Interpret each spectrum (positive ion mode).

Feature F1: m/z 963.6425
104.108: 75 = C5H14NO+
291.215: 72 = C15H31O5+
341.305: 529
342.310: 131
421.265: 89
464.312: 281
465.310: 97
482.323: 1000
483.324: 337
504.297: 118
505.284: 71
526.283: 121
716.568: 77
883.181: 71
What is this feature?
Best ion formula, uncertain: C46H97N2O14P2+. A better scan would help confirm this. Estimated probability 0.70. Observed at 7.3 min.

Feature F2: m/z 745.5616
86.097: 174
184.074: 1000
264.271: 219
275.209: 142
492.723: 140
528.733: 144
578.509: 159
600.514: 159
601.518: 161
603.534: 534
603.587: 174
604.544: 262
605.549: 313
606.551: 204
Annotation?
Best ion formula, uncertain: C41H79NO8P+. The selected precursor is its M+1 isotope peak. Estimated probability 0.65. Observed at 8.1 min.

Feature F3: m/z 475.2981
139.043: 121
147.114: 221
180.030: 125
184.064: 128
189.032: 141
198.965: 110
251.047: 1000
300.126: 117
307.108: 755 = C16H20O4P+
307.151: 201
308.114: 314
333.265: 106
363.172: 515 = C20H28O4P+
364.172: 214
Identity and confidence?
Best ion formula, uncertain: C28H44O4P+. Class: Organic phosphoric acids and derivatives. Estimated probability 0.58. Observed at 8.3 min.
Possible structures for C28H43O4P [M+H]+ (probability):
  CC(C)(C)CC(C)(C)c1ccc(OP(=O)(O)Oc2ccc(C(C)(C)CC(C)(C)C)cc2)cc1 (0.20)
  bis(4-tert-butylphenyl) 2-ethylhexyl phosphate, CCCCC(CC)COP(=O)(Oc1ccc(C(C)(C)C)cc1)Oc1ccc(C(C)(C)C)cc1 (0.05)
  something else (0.75)

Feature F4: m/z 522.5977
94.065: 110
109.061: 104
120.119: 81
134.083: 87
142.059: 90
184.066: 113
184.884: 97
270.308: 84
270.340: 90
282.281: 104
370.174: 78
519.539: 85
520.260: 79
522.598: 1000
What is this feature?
Best ion formula, uncertain: C36H76N+. A better scan would help confirm this. Observed at 8.8 min.

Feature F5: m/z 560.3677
120.962: 353
133.079: 123
136.040: 102 = C7H6NO2+
149.132: 116 = C11H17+
202.157: 112
397.364: 442 = C25H49O3+
398.366: 148
423.410: 134
499.324: 121
500.322: 146
517.322: 1000 = C25H51NaO7P+
518.334: 283
518.470: 112
560.373: 210 = C27H56NNaO7P+ (precursor)
Identity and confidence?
A weak lead: LPE 22:0, C27H56NO7P, [M+Na]+. Estimated probability 0.52. Observed at 8.9 min.

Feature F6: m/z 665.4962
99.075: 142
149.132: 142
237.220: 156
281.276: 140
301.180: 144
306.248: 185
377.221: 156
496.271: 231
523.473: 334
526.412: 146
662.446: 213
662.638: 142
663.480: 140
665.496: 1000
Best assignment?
Best ion formula, uncertain: C35H71NO8P+. The selected precursor is its M+1 isotope peak. Observed at 9.5 min.

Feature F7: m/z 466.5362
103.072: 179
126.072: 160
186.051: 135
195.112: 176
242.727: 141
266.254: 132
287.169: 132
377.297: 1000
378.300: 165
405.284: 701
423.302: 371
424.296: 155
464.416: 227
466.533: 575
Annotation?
Best ion formula, uncertain: C32H68N+. A better scan would help confirm this. Much of the strong signal is not assigned to this ion. Observed at 9.6 min.

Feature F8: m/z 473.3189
109.101: 49 = C8H13+
119.083: 59
120.059: 55
189.831: 50
249.067: 488
265.124: 56
305.128: 757 = C17H22O3P+
306.134: 158
361.192: 1000 = C21H30O3P+
361.280: 51
362.196: 162
363.205: 72 = C21H32O3P+
417.253: 165 = C25H38O3P+
418.264: 83
Annotation?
C29H46O3P+; most likely C29H45O3P as [M+H]+. No structure assigned. Estimated probability 0.90. Observed at 9.7 min.
Possible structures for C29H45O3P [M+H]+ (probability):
  CC(C)(C)c1ccc(OP(C)(=O)Oc2ccc(C(C)(C)C)cc2C(C)(C)C)c(C(C)(C)C)c1 (0.25)
  bis(2,4-ditert-butylphenyl) methyl phosphite, COP(Oc1ccc(C(C)(C)C)cc1C(C)(C)C)Oc1ccc(C(C)(C)C)cc1C(C)(C)C (0.14)
  Cc1cc(C(C)(C)C)c(OP(O)Oc2ccc(C(C)(C)C)cc2C(C)(C)C)c(C(C)(C)C)c1 (0.11)
  something else (0.50)

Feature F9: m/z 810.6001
146.981: 95
175.134: 92
184.073: 1000
184.103: 83
207.999: 121 = C5H7NO6P+
264.269: 155 = C18H34N+
377.335: 69
604.605: 78
616.605: 120
627.524: 132
634.609: 93 = C41H80NO3+
751.523: 134 = C43H76O8P+
808.583: 137
810.591: 107 = C46H85NO8P+ (precursor)
Which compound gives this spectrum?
Likely the lipid PC 38:4 (C46H84NO8P, [M+H]+). Estimated probability 0.82. Observed at 10.2 min.

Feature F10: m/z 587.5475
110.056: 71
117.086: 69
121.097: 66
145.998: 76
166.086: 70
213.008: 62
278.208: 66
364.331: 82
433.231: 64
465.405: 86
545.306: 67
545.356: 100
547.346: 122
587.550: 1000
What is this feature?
Composition C36H72N2NaO2+; not identified further. Another ion of the same compound would help confirm this. Observed at 10.3 min.

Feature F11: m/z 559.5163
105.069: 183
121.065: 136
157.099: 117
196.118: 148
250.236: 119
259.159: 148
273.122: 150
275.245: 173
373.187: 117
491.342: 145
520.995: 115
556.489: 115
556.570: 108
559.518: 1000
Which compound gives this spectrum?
Best ion formula, uncertain: C34H68N2NaO2+. Another ion of the same compound would help confirm this. Observed at 10.4 min.

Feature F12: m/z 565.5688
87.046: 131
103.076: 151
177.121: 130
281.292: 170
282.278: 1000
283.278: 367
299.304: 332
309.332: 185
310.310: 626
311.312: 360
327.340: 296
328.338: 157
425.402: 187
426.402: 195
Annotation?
Composition C36H73N2O2+; not identified further. A better scan would help confirm this. Observed at 10.4 min.

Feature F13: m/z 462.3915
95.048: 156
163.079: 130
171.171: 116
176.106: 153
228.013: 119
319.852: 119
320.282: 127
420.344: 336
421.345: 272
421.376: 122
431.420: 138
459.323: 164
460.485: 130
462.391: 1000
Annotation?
Composition C27H53NNaO3+; not identified further. Another ion of the same compound would help confirm this. Observed at 10.5 min.

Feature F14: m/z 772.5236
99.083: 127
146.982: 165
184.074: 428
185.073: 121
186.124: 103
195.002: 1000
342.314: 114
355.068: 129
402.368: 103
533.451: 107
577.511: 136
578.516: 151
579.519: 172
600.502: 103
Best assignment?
No annotation. Observed at 10.6 min.

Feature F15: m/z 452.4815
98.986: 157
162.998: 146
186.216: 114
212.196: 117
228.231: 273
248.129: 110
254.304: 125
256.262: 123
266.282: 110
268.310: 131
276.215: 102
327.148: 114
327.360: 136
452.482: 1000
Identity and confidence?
Best ion formula, uncertain: C30H62NO+. Observed at 10.8 min.

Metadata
Study organism: Homo sapiens
MS platform: maXis
Preparation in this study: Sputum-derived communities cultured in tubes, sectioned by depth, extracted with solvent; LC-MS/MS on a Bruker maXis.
Treatment: untreated
Material: sputum culture section
Data set: 3D WinCF Tubes
MassIVE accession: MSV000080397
